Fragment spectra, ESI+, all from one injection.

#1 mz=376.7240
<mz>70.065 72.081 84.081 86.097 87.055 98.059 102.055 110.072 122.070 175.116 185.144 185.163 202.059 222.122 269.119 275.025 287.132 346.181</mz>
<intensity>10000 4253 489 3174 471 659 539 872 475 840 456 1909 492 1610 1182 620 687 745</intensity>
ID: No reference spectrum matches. No formula scored well. Fragments with one fitting formula: 102.055 C4H8NO2+, 86.097 C5H12N+, 72.081 C4H10N+, 70.065 C4H8N+.

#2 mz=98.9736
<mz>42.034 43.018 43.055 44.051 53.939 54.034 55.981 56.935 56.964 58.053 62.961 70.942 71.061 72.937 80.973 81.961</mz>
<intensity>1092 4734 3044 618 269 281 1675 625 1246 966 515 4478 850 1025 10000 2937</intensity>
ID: Likely inorganic or metal-containing ion.

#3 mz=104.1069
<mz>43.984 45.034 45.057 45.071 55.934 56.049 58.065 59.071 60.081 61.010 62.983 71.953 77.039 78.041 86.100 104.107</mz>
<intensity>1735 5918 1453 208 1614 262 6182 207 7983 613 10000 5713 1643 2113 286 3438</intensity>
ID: The ion is C5H14NO+.

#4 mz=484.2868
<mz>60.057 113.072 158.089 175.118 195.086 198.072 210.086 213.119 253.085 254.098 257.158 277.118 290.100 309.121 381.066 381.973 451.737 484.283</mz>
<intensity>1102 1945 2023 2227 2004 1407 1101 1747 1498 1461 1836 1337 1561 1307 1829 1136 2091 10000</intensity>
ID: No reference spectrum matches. No formula scored well. Fragments with one fitting formula: 113.072 C5H9N2O+.

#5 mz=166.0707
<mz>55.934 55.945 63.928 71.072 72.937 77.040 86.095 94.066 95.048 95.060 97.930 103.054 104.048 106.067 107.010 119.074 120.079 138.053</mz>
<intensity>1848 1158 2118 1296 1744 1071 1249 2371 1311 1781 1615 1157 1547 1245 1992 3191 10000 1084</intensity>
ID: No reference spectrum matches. No formula scored well. Fragments with one fitting formula: 95.060 C5H7N2+.

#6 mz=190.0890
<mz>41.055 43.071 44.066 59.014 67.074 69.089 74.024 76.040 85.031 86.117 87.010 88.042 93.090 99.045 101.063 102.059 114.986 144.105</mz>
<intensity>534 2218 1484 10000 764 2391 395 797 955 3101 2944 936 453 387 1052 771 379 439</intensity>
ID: Best ion formula, uncertain: C8H16NO2S+.

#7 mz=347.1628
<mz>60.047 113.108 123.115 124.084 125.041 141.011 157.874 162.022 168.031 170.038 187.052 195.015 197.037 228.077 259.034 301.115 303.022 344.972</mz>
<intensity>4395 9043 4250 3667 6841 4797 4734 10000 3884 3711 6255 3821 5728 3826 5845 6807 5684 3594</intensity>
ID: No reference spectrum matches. No formula scored well. Fragments with one fitting formula: 113.108 C6H13N2+.

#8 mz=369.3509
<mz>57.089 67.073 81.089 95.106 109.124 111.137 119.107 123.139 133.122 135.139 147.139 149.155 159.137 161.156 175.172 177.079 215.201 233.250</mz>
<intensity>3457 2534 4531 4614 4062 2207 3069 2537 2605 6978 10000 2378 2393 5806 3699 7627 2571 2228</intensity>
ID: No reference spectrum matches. No formula scored well. Fragments with one fitting formula: 133.122 C7H17O2+, 119.107 C6H15O2+.

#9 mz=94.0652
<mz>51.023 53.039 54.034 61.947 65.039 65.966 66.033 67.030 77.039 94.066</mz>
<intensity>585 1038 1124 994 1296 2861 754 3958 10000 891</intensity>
<ann>"C4H3+" "C4H5+" "C3H4N+" "" "C5H5+" "" "C4H4N+" "" "C6H5+ phenyl" "C6H8N+ (precursor)"</ann>
ID: Likely Aniline, Nc1ccccc1 (C6H7N, [M+H]+).
Chance of each structure for C6H7N [M+H]+: Aniline, Nc1ccccc1, p=0.79; bicyclo[3.1.0]hex-4-en-2-imine, N=C1CC=C2CC12, p=0.04; other, p=0.17

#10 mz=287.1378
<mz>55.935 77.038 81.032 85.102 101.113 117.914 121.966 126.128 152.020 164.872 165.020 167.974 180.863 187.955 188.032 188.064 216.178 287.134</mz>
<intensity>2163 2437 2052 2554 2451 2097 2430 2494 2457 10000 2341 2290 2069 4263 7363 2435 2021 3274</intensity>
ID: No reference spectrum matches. No formula scored well. Fragments with one fitting formula: 126.128 C8H16N+, 85.102 C6H13+.

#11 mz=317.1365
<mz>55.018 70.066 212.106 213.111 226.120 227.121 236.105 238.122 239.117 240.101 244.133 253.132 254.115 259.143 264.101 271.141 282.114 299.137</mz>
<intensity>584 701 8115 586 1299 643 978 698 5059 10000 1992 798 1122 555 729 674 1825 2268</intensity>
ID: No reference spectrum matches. No formula scored well. Fragments with one fitting formula: 70.066 C4H8N+, 55.018 C3H3O+.

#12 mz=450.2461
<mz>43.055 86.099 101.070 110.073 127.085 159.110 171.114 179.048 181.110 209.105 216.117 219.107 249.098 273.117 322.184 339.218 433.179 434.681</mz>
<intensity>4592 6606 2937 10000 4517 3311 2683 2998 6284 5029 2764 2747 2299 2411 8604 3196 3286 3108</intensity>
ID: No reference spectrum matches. No formula scored well. Fragments with one fitting formula: 101.070 C4H9N2O+, 43.055 C3H7+.

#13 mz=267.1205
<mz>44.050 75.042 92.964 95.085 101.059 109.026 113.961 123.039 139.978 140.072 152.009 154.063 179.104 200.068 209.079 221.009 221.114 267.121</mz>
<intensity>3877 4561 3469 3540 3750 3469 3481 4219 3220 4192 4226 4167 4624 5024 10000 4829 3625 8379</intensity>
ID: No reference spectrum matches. No formula scored well. Neutral losses: CH2O2 to 221.114. Fragments with one fitting formula: 95.085 C7H11+, 44.050 C2H6N+.

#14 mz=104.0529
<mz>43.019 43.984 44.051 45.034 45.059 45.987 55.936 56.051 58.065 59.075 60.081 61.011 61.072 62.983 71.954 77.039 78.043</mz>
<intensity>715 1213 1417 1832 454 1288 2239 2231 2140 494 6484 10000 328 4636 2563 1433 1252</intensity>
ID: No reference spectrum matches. No formula scored well. Neutral losses: CH4S to 56.051. Fragments with one fitting formula: 58.065 C3H8N+, 56.051 C3H6N+, 44.051 C2H6N+.

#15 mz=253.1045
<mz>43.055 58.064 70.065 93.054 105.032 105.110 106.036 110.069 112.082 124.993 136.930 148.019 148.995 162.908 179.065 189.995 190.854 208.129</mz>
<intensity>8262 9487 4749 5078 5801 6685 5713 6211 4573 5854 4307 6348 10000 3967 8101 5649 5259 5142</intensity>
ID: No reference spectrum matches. No formula scored well. Fragments with one fitting formula: 93.054 C3H9O3+, 70.065 C4H8N+, 58.064 C3H8N+, 43.055 C3H7+.

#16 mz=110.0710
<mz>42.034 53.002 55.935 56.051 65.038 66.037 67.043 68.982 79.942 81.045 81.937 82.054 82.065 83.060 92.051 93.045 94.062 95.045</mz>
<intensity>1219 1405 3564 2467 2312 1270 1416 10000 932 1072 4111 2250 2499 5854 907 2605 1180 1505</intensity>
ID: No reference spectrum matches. No formula scored well. Neutral losses: NH3 to 93.045, HCN to 83.060. Fragments with one fitting formula: 83.060 C4H7N2+, 82.065 C5H8N+, 81.045 C4H5N2+, 65.038 C5H5+, 42.034 C2H4N+.

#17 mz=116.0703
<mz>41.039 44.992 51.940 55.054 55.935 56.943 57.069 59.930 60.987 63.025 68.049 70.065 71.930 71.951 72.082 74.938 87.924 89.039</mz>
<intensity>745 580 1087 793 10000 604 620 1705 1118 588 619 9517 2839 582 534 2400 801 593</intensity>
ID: The ion is C5H10NO2+. Much of the strong signal is not assigned to this ion.

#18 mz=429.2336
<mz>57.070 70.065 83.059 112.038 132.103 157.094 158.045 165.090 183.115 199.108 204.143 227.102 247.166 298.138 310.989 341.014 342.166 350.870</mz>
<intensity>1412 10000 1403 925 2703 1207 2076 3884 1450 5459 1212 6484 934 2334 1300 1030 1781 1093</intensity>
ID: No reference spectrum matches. No formula scored well. Fragments with one fitting formula: 132.103 C6H14NO2+, 70.065 C4H8N+, 57.070 C4H9+.

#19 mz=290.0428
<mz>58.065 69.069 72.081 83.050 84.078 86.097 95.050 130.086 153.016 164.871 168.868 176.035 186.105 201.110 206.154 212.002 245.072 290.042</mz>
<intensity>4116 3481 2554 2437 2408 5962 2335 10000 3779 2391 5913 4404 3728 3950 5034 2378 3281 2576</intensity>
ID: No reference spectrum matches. No formula scored well. Fragments with one fitting formula: 95.050 C6H7O+, 86.097 C5H12N+, 83.050 C5H7O+, 72.081 C4H10N+, 69.069 C5H9+, 58.065 C3H8N+.

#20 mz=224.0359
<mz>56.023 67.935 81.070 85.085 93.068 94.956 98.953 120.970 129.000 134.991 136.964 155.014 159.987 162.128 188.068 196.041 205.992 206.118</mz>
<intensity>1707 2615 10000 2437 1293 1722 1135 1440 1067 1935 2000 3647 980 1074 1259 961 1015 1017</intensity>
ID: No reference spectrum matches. No formula scored well. Fragments with one fitting formula: 81.070 C6H9+.

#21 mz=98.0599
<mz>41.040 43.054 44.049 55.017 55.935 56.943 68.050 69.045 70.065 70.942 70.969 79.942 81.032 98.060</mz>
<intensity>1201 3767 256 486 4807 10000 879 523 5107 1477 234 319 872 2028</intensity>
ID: Ion C5H8NO+, likely [M+H]+ of C5H7NO; structure open. Much of the strong signal is not assigned to this ion.

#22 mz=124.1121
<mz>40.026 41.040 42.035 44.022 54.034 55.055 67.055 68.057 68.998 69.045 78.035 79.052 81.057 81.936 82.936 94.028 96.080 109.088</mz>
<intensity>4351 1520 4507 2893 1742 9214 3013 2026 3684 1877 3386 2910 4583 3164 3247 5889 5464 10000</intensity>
<ann>"" "C3H5+" "C2H4N+" "" "C3H4N+" "C4H7+" "C5H7+" "" "" "" "" "" "" "" "" "" "C6H10N+" ""</ann>
ID: Ion C8H14N+, likely [M+H]+ of C8H13N; structure open.

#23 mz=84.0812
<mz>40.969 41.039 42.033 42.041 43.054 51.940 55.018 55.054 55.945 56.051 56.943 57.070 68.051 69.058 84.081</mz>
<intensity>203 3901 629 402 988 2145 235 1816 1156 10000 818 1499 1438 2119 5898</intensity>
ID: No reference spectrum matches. No formula scored well. Neutral losses: HCN to 57.070, C2H4 to 56.051. Fragments with one fitting formula: 57.070 C4H9+, 55.054 C4H7+, 43.054 C3H7+, 42.033 C2H4N+, 41.039 C3H5+.

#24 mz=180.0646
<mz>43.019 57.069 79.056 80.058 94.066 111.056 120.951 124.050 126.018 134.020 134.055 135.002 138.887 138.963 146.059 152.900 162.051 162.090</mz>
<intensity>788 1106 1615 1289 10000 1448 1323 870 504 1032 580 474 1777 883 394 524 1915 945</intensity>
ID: [M+H]+ of C9H9NO3; a weak lead is 4-Acetamidobenzoic acid, CC(=O)Nc1ccc(C(=O)O)cc1 or something close to it.

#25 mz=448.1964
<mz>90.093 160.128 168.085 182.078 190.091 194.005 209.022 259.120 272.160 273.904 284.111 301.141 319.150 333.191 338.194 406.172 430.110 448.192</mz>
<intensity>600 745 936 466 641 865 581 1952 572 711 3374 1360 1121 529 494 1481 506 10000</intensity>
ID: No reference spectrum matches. No formula scored well.

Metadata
Sample origin: Homo sapiens
MS platform: 6545 Q-TOF LC/MS
Title: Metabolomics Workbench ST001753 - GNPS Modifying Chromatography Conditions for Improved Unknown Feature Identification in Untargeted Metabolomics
